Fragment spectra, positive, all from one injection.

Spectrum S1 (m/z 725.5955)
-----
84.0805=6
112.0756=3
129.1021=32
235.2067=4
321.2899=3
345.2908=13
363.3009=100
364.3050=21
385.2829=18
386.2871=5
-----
Possibly a dimer of the ion at 363.3009. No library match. Formula: undetermined. Low-mass fragments fit 129.1021 C6H13N2O+, 84.0805 C5H10N+. Retention time: 14.6 min.

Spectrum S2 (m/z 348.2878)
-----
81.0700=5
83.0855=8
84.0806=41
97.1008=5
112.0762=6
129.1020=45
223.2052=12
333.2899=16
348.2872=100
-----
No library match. Formula: undetermined. Low-mass fragments fit 129.1020 C6H13N2O+, 112.0762 C6H10NO+, 97.1008 C7H13+, 84.0806 C5H10N+, 83.0855 C6H11+, 81.0700 C6H9+. Retention time: 15.0 min.

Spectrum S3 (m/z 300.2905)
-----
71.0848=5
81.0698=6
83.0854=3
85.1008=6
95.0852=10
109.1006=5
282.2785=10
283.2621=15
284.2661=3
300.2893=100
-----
Likely Palmitoylethanolamide, CCCCCCCCCCCCCCCC(=O)NCCO or a close isomer (C18H37NO2, [M+H]+). Retention time: 14.6 min.
Peak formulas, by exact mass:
  300.2893 C18H38NO2+ precursor
  283.2621 C18H35O2+ (NH3 lost)
  282.2785 C18H36NO+ (H2O lost)
  109.1006 C8H13+
  95.0852 C7H11+
  85.1008 C6H13+
  83.0854 C6H11+
  81.0698 C6H9+
  71.0848 C5H11+
Possible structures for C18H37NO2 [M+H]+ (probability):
  Palmitoylethanolamide, CCCCCCCCCCCCCCCC(=O)NCCO, p=0.75
  2-aminoethyl hexadecanoate, CCCCCCCCCCCCCCCC(=O)OCCN, p=0.04
  other, p=0.21

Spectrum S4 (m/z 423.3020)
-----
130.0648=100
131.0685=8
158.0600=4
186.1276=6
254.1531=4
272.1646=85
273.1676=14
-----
Ion formula probably C27H39N2O2+. Retention time: 14.9 min.
Peak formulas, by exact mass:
  272.1646 C17H22NO2+
  186.1276 C13H16N+
  158.0600 C10H8NO+
  130.0648 C9H8N+

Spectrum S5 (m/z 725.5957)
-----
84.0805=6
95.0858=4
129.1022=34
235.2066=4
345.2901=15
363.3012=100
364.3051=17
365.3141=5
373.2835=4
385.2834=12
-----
Possibly a dimer of the ion at 363.3012. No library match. Formula: undetermined. Low-mass fragments fit 129.1022 C6H13N2O+, 84.0805 C5H10N+. Retention time: 14.7 min.

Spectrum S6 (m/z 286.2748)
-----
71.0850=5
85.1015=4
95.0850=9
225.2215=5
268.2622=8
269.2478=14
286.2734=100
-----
Likely Pentadecanoyl Ethanolamide, CCCCCCCCCCCCCCC(=O)NCCO or a close isomer (C17H35NO2, [M+H]+). Retention time: 13.8 min.
Peak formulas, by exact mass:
  286.2734 C17H36NO2+ precursor
  269.2478 C17H33O2+ (NH3 lost)
  268.2622 C17H34NO+ (H2O lost)
  225.2215 C15H29O+ (C2H7NO lost)
  95.0850 C7H11+
  85.1015 C6H13+
  71.0850 C5H11+
Possible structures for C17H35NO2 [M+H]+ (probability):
  Pentadecanoyl Ethanolamide, CCCCCCCCCCCCCCC(=O)NCCO, p=0.12
  other, p=0.88

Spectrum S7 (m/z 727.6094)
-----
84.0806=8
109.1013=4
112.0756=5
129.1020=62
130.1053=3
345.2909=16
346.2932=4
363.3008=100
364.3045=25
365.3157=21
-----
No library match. Formula: undetermined. Low-mass fragments fit 129.1020 C6H13N2O+, 112.0756 C6H10NO+, 84.0806 C5H10N+. Retention time: 14.8 min.

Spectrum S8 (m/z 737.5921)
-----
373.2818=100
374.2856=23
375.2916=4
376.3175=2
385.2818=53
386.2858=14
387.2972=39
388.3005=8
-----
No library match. Tentative formulas, best first: C39H81N2O10+ 0.13. Retention time: 14.8 min.

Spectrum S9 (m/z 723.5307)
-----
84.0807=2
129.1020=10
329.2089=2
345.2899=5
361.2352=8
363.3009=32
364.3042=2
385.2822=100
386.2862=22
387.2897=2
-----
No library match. Tentative formulas, best first: C42H72N2NaO6+ 0.19. Retention time: 14.4 min.

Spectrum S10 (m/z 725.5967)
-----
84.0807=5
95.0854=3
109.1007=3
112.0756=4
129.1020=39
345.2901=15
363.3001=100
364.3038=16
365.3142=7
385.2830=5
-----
Possibly a dimer of the ion at 363.3001. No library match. Tentative formulas, best first: C42H82N2O5P+ 0.22. Low-mass fragments fit 84.0807 C5H10N+. Retention time: 14.7 min.

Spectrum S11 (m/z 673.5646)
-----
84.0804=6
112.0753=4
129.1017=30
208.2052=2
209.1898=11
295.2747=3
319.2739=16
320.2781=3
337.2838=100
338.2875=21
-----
Ion formula probably C40H73N4O4+. Class: Carboxylic acids and derivatives. Retention time: 14.1 min.
Peak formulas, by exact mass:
  337.2838 C20H37N2O2+
  319.2739 C20H35N2O+
  209.1898 C14H25O+
  129.1017 C6H13N2O+
  84.0804 C5H10N+

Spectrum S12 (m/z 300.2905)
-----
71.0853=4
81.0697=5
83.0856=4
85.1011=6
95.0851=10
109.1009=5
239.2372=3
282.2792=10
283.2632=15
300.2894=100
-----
Likely Palmitoylethanolamide, CCCCCCCCCCCCCCCC(=O)NCCO or a close isomer (C18H37NO2, [M+H]+). Retention time: 14.6 min.
Peak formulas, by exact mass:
  300.2894 C18H38NO2+ precursor
  283.2632 C18H35O2+ (NH3 lost)
  282.2792 C18H36NO+ (H2O lost)
  239.2372 C16H31O+ (C2H7NO lost)
  109.1009 C8H13+
  95.0851 C7H11+
  85.1011 C6H13+
  83.0856 C6H11+
  81.0697 C6H9+
  71.0853 C5H11+
Possible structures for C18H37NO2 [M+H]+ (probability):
  Palmitoylethanolamide, CCCCCCCCCCCCCCCC(=O)NCCO, p=0.75
  2-aminoethyl hexadecanoate, CCCCCCCCCCCCCCCC(=O)OCCN, p=0.04
  other, p=0.21

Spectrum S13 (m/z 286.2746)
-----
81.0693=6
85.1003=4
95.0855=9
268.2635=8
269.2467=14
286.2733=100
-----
Likely Pentadecanoyl Ethanolamide, CCCCCCCCCCCCCCC(=O)NCCO or a close isomer (C17H35NO2, [M+H]+). Class: Organonitrogen compounds. Retention time: 13.9 min.
Peak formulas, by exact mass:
  286.2733 C17H36NO2+ precursor
  269.2467 C17H33O2+ (NH3 lost)
  268.2635 C17H34NO+ (H2O lost)
  95.0855 C7H11+
  85.1003 C6H13+
  81.0693 C6H9+
Possible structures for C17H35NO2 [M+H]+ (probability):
  Pentadecanoyl Ethanolamide, CCCCCCCCCCCCCCC(=O)NCCO, p=0.13
  other, p=0.87

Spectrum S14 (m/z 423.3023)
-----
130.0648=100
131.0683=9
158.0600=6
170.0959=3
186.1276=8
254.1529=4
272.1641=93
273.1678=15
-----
Ion formula probably C27H39N2O2+. Retention time: 14.9 min.
Peak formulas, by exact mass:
  272.1641 C17H22NO2+
  254.1529 C17H20NO+
  186.1276 C13H16N+
  158.0600 C10H8NO+
  130.0648 C9H8N+

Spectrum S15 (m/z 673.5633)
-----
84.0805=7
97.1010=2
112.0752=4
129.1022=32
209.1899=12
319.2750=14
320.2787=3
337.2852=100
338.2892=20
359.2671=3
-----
Ion formula probably C40H73N4O4+. Retention time: 14.1 min.
Peak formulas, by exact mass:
  337.2852 C20H37N2O2+
  319.2750 C20H35N2O+
  209.1899 C14H25O+
  129.1022 C6H13N2O+
  112.0752 C6H10NO+
  84.0805 C5H10N+

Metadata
Sample origin: Vibrio coralliilyticus
Instrument: impact II
Preparation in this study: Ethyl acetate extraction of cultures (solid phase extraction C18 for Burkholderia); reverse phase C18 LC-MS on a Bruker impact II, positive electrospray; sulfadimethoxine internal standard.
Extract: dried (lyophilized) material
Material: bacterial culture from coral isolate
